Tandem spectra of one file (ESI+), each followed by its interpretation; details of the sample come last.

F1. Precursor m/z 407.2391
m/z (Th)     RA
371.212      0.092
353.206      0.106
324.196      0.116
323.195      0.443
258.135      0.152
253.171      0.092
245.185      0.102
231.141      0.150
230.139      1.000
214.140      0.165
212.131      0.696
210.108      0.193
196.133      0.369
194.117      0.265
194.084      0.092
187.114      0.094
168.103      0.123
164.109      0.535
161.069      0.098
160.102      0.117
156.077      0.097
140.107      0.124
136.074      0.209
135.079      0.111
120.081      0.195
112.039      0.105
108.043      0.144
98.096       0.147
Best ion formula, uncertain: C18H35N2O8+. Confidence 0.55. It comes off at 3.1 min.

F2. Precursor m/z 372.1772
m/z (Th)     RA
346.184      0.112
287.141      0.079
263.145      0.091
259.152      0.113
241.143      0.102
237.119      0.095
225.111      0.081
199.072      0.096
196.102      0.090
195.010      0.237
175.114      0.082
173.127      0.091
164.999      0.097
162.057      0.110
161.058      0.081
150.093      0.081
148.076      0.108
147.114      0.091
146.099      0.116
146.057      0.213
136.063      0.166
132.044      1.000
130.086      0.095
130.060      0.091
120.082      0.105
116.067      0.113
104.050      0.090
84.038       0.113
Small ions: 130.086 C6H12NO2+. It comes off at 2.9 min.

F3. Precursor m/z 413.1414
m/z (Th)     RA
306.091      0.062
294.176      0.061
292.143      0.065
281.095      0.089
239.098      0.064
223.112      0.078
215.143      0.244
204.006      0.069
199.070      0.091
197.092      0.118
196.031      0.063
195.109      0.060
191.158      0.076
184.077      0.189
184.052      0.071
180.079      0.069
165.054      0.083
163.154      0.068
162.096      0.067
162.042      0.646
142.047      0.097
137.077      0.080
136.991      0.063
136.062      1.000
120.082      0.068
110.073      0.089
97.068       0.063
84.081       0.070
[M+H]+ of C15H20N6O8; probably N6-Threonylcarbamoyladenosine, CC(O)C(NC(=O)Nc1ncnc2c1ncn2C1OC(CO)C(O)C1O)C(=O)O or a near isomer. Likely class: Purine nucleosides. Confidence 0.74. It comes off at 2.9 min.
Chance of each structure for C15H20N6O8 [M+H]+: N6-Threonylcarbamoyladenosine, CC(O)C(NC(=O)Nc1ncnc2c1ncn2C1OC(CO)C(O)C1O)C(=O)O (45%) | CC(O)C(NC(=O)Nc1ncnc2c1ncn2C1(CO)OCC(O)C1O)C(=O)O (3%) | none of these (52%)

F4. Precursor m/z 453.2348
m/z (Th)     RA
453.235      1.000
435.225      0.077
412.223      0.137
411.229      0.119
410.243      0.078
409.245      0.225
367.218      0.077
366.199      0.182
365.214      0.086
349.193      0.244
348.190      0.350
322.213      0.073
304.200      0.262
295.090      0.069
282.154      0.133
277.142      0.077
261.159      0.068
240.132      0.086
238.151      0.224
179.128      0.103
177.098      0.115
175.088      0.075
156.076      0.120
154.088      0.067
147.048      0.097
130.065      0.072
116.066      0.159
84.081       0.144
Best ion formula, uncertain: C21H33N4O7+. This scan alone may not settle the call. Confidence 0.72. It comes off at 2.9 min.

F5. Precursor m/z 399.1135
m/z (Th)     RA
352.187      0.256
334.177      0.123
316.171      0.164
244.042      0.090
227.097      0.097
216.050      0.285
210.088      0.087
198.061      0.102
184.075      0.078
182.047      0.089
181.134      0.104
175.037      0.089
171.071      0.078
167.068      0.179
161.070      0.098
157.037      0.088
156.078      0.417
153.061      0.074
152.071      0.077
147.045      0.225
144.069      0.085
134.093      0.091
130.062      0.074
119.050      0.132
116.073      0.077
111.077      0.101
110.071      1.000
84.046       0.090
Small ions: 152.071 C8H10NO2+, 110.071 C5H8N3+. Commonly read as 110.071 (histidine immonium), though other structures fit. It comes off at 3.0 min.

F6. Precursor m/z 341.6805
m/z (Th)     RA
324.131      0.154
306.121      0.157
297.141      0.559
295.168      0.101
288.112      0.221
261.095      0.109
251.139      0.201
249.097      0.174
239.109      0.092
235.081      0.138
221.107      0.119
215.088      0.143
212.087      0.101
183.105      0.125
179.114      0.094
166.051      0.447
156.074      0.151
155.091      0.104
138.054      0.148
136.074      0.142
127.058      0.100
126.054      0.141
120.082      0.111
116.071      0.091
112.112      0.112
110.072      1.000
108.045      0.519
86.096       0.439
Small ions: 112.112 C7H14N+, 86.096 C5H12N+. Commonly read as 86.096 (leucine or isoleucine immonium), though other structures fit. It comes off at 3.1 min.

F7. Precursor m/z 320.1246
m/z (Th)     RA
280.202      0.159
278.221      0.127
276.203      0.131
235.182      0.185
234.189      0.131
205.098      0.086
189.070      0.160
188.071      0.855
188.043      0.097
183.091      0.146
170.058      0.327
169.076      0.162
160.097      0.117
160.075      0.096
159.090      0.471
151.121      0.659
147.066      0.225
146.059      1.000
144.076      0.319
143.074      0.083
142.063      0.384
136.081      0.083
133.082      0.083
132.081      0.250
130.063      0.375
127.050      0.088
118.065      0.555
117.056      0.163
Likely formula C15H17N3O5 ([M+H]+, ion C15H18N3O5+). Likely class: Carboxylic acids and derivatives. Confidence 0.88. It comes off at 2.9 min.

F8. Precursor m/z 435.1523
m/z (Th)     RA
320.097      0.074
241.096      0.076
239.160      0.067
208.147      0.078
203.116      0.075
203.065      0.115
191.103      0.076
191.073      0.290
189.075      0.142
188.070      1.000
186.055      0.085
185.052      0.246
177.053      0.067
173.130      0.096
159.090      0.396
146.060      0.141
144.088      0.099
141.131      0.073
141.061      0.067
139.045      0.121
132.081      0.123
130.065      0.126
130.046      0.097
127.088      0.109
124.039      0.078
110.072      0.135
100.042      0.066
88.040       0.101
Small ions: 132.081 C9H10N+, 130.065 C9H8N+, 88.040 C3H6NO2+. It comes off at 3.0 min.

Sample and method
Organism or sample type: Mus musculus
Mass spectrometer: maXis
Preparation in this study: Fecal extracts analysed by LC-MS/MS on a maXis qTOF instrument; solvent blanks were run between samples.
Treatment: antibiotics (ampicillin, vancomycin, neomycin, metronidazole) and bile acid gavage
Method: maXis qTOF, LC-MS/MS
Material: feces
Time: 48 hours
Project: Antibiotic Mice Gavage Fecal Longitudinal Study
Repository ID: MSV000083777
